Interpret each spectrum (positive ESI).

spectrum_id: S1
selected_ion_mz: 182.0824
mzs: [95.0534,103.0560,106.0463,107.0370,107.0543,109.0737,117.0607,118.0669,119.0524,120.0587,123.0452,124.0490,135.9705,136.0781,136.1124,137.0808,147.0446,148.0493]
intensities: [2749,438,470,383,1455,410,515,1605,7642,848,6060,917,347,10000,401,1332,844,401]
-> Precursor loses CH2O2 to 136.0781, CH2O2 + H2O to 118.0669. Retention 0.3 min.

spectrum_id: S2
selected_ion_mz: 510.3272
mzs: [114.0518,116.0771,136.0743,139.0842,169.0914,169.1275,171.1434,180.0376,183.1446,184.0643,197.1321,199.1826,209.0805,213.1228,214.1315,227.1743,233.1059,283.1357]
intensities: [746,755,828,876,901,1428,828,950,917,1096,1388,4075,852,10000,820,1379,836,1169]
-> Ion C25H44N5O6+, likely [M+H]+ of C25H43N5O6; structure open. Class: Polypeptides. A better scan would help confirm this. Retention 2.9 min.
Assigned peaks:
- m/z 197.1321 C15H17+
- m/z 213.1228 C10H17N2O3+
- m/z 227.1743 C12H23N2O2+
- m/z 233.1059 C16H13N2+

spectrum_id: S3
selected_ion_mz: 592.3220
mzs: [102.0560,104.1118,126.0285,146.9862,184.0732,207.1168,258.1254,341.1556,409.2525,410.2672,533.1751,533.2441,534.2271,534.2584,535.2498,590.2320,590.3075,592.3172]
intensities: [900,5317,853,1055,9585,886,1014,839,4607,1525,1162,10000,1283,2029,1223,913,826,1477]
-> Ion formula probably C28H51NO10P+. Retention 3.8 min.
Ranked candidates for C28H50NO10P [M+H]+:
- 2-(prostaglandin E2)-glycero-3-phosphocholine, CCCCCC(O)C=CC1C(O)CC(=O)C1CC=CCCCC(=O)OC(CO)COP(=O)([O-])OCC[N+](C)(C)C 0.30
- 2-(prostaglandin H2)-glycero-3-phosphocholine, CCCCCC(O)C=CC1C2CC(OO2)C1CC=CCCCC(=O)OC(CO)COP(=O)([O-])OCC[N+](C)(C)C 0.10
- not listed 0.60
Assigned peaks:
- m/z 102.0560 C4H8NO2+
- m/z 184.0732 C5H15NO4P+
- m/z 207.1168 C16H15+
- m/z 341.1556 C17H25O7+
- m/z 592.3172 precursor

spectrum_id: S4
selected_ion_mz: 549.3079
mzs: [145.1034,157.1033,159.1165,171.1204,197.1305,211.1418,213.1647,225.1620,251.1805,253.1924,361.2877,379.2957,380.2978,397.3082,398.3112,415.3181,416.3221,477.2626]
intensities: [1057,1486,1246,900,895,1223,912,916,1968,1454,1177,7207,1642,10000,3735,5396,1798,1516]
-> Ion formula probably C27H49O9S+. A better scan would help confirm this. Much of the strong signal is not assigned to this ion. Retention 4.0 min.

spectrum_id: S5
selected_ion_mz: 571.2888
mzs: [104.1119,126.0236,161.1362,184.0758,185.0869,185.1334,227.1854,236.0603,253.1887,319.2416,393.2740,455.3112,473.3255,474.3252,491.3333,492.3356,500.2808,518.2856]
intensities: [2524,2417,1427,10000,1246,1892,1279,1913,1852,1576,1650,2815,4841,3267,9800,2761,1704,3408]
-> Precursor loses SO3 to 491.3333. Retention 4.0 min.

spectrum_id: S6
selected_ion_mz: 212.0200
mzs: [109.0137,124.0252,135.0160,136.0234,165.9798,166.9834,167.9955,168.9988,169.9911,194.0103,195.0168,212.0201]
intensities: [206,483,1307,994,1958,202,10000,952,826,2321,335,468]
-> Composition C9H10NOS2+; not identified further. A better scan would help confirm this. Much of the strong signal is not assigned to this ion. Retention 4.1 min.

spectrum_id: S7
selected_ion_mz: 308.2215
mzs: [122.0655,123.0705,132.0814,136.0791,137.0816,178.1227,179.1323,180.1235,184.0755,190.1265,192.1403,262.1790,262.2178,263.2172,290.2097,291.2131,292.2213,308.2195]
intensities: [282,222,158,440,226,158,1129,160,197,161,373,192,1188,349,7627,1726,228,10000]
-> Ion C18H30NO3+, likely [M+H]+ of C18H29NO3; structure open. A better scan would help confirm this. Retention 4.1 min.
Assigned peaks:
- m/z 262.2178 C17H28NO+ loss of CH2O2
- m/z 290.2097 C18H28NO2+ loss of H2O
- m/z 308.2195 precursor

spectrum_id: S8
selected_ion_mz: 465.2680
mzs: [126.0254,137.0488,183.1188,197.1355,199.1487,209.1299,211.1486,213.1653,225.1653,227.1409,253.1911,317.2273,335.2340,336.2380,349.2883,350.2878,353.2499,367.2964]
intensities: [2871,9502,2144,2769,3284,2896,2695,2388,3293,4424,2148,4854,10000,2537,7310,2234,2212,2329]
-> Ion formula probably C26H41O5S+. A better scan would help confirm this. Retention 4.2 min.
Assigned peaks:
- m/z 183.1188 C11H19S+
- m/z 197.1355 C12H21S+
- m/z 199.1487 C15H19+
- m/z 211.1486 C16H19+
- m/z 227.1409 C16H19O+
- m/z 335.2340 C24H31O+
- m/z 367.2964 C26H39O+ loss of H2O4S

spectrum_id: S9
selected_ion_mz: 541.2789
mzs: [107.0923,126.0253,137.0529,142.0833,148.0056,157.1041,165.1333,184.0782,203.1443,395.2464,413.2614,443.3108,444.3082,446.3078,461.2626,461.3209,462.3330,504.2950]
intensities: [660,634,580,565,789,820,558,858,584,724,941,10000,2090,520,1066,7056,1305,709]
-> Ion C26H46NaO8S+, likely [M+Na]+ of C26H46O8S; structure open. Class: Steroids and steroid derivatives. Retention 4.3 min.
Assigned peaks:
- m/z 157.1041 C9H17S+
- m/z 395.2464 C19H39O6S+
- m/z 443.3108 C26H44NaO4+ loss of H2O4S
- m/z 461.3209 C26H46NaO5+ loss of SO3

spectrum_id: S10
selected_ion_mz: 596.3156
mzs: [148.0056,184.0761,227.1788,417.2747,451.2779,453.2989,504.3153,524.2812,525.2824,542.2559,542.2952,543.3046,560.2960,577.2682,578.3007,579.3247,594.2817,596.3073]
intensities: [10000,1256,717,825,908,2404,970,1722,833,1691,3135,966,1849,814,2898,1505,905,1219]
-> Tentatively CC(CCC(O)C(C)C(=O)NCCS(=O)(=O)O)C1CCC2C3C(O)CC4CC(O)CCC4(C)C3CC(O)C12C or a related isomer (C29H51NO8S, [M+Na]+). Class: Steroids and steroid derivatives. A better scan would help confirm this. Retention 4.4 min.
Assigned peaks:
- m/z 148.0056 C4H6NO3S+

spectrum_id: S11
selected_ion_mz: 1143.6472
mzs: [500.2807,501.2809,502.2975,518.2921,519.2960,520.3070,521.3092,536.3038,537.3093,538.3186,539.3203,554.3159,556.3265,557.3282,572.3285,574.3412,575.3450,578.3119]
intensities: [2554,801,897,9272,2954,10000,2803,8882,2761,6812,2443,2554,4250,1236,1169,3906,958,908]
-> Ion formula probably C58H99N2O16S2+. Another ion of the same compound would help confirm this. Much of the strong signal is not assigned to this ion. Retention 4.5 min.

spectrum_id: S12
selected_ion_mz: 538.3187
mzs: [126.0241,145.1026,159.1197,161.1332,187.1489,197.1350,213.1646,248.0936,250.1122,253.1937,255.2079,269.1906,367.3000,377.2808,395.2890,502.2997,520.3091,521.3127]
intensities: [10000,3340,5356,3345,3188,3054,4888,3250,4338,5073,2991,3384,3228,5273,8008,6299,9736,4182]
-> Composition C29H48NO6S+; not identified further. Class: Steroids and steroid derivatives. A better scan would help confirm this. Retention 4.6 min.
Assigned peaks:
- m/z 159.1197 C9H19S+
- m/z 161.1332 C12H17+
- m/z 187.1489 C14H19+
- m/z 197.1350 C12H21S+
- m/z 213.1646 C16H21+
- m/z 250.1122 C10H20NO4S+
- m/z 253.1937 C19H25+
- m/z 255.2079 C19H27+
- m/z 377.2808 C27H37O+
- m/z 502.2997 C29H44NO4S+ loss of 2 H2O
- m/z 520.3091 C29H46NO5S+ loss of H2O

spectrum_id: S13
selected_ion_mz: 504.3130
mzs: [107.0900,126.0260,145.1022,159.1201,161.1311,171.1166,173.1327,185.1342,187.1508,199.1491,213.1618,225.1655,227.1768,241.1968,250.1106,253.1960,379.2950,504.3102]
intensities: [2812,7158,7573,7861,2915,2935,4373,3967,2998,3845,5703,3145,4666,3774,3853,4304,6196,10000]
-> Fragments with one fitting formula: 173.1327 C13H17+. Retention 4.7 min.

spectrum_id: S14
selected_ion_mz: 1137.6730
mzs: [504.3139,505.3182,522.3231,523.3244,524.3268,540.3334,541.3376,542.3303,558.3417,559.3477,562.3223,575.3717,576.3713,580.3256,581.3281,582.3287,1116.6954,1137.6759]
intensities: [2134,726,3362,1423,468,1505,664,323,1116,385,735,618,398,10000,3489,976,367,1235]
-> Ion formula probably C58H102N2NaO14S2+. Much of the strong signal is not assigned to this ion. Retention 4.8 min.

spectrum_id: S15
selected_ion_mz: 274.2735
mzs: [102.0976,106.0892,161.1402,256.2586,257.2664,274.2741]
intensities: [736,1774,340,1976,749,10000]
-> Ion formula probably C16H36NO2+. Retention 4.9 min.

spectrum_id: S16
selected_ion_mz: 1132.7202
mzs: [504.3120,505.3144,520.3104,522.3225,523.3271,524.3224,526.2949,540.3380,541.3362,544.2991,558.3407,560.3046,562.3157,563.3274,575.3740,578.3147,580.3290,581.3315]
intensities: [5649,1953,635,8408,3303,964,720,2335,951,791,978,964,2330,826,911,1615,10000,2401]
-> Composition C58H106N3O14S2+; not identified further. Another ion of the same compound would help confirm this. Much of the strong signal is not assigned to this ion. Retention 4.9 min.

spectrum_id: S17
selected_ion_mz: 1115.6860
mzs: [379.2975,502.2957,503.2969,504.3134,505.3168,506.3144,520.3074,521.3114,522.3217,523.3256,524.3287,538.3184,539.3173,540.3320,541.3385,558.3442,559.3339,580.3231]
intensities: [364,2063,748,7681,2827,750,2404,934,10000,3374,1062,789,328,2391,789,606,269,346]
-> Composition C58H103N2O14S2+; not identified further. Much of the strong signal is not assigned to this ion. Retention 4.9 min.

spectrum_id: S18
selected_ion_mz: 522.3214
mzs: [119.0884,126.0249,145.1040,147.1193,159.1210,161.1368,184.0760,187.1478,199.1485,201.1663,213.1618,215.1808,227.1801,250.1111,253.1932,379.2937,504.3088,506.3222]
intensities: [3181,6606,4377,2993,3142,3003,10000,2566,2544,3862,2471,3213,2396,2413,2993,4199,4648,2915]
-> Precursor loses H2O to 504.3088. Retention 5.0 min.

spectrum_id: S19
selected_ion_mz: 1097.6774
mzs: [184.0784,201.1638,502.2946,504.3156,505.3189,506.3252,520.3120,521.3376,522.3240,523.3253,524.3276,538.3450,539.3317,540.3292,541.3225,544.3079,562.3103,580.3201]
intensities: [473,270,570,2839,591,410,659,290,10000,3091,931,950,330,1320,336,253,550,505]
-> Composition C52H104N2NaO16P2+; not identified further. Another ion of the same compound would help confirm this. Much of the strong signal is not assigned to this ion. Retention 5.1 min.

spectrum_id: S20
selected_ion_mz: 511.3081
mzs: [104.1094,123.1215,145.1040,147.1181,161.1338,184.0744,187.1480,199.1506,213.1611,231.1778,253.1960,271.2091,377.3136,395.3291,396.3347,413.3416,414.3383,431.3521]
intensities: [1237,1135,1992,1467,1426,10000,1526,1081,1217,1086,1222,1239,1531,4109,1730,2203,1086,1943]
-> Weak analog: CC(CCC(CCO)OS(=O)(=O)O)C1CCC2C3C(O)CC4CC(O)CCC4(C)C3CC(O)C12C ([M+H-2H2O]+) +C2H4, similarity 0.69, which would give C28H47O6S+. Precursor loses SO3 to 431.3521. Retention 5.1 min.

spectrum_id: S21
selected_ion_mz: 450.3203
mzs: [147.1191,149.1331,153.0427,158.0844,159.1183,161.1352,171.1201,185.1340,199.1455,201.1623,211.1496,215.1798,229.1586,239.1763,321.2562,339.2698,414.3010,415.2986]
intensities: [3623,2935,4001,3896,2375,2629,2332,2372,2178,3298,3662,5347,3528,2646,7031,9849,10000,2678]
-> [M+H]+ of C26H43NO5, probably Glycoursodeoxycholic acid, CC(CCC(=O)NCC(=O)O)C1CCC2C3C(O)CC4CC(O)CCC4(C)C3CCC12C. Class: Steroids and steroid derivatives. Retention 5.1 min.
Ranked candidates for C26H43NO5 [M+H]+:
- Glycoursodeoxycholic acid, CC(CCC(=O)NCC(=O)O)C1CCC2C3C(O)CC4CC(O)CCC4(C)C3CCC12C 0.81
- glycodeoxycholic acid, CC(CCC(=O)NCC(=O)O)C1CCC2C3CCC4CC(O)CCC4(C)C3CC(O)C12C 0.03
- not listed 0.16
Assigned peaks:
- m/z 149.1331 C11H17+
- m/z 185.1340 C14H17+
- m/z 201.1623 C15H21+
- m/z 211.1496 C16H19+
- m/z 215.1798 C16H23+
- m/z 229.1586 C16H21O+
- m/z 321.2562 C24H33+
- m/z 339.2698 C24H35O+
- m/z 414.3010 C26H40NO3+ loss of 2 H2O

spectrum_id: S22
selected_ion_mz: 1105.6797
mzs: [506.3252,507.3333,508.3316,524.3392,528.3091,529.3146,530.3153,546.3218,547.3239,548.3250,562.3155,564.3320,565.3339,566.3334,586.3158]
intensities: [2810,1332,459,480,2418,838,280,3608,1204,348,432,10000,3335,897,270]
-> Ion formula probably C58H102N2NaO12S2+. Much of the strong signal is not assigned to this ion. Retention 5.2 min.

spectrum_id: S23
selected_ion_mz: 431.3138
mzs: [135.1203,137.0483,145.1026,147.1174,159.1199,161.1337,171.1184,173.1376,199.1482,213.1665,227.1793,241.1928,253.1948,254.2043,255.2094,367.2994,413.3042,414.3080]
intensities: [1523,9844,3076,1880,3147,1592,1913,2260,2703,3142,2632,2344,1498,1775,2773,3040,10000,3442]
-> Likely CC(CCCC(CO)C(=O)O)C1CCC2C3C(O)CC4CC(O)CCC4(C)C3CC(O)C12C or a close isomer (C27H46O6, [M+H-2H2O]+). Retention 5.2 min.

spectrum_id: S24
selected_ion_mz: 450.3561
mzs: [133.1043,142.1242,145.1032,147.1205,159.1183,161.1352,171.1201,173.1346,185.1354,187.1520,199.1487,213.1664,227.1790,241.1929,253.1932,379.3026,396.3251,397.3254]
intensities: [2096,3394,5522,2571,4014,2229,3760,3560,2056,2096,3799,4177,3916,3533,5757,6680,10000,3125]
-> Ion formula probably C27H48NO4+. A better scan would help confirm this. Much of the strong signal is not assigned to this ion. Retention 5.3 min.

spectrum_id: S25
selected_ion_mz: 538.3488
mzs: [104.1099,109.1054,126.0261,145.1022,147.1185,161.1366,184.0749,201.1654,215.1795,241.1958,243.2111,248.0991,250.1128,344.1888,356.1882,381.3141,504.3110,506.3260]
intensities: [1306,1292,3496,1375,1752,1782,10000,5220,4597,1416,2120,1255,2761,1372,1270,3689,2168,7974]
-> Ion C26H53NO8P+, likely [M+H]+ of C26H52NO8P; structure open. A better scan would help confirm this. Retention 5.4 min.
Assigned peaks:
- m/z 145.1022 C11H13+
- m/z 184.0749 C12H10NO+
- m/z 201.1654 C15H21+
- m/z 215.1795 C16H23+
- m/z 241.1958 C18H25+
- m/z 243.2111 C18H27+
- m/z 381.3141 C20H46O4P+
- m/z 504.3110 C25H47NO7P+ loss of CH6O
- m/z 506.3260 C25H49NO7P+ loss of CH4O

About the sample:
Source given for the study: animalia
Mass spectrometer: maXis
Preparation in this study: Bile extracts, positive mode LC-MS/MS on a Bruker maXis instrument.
Material: bile
Method: positive mode LC-MS/MS, maXis
Title: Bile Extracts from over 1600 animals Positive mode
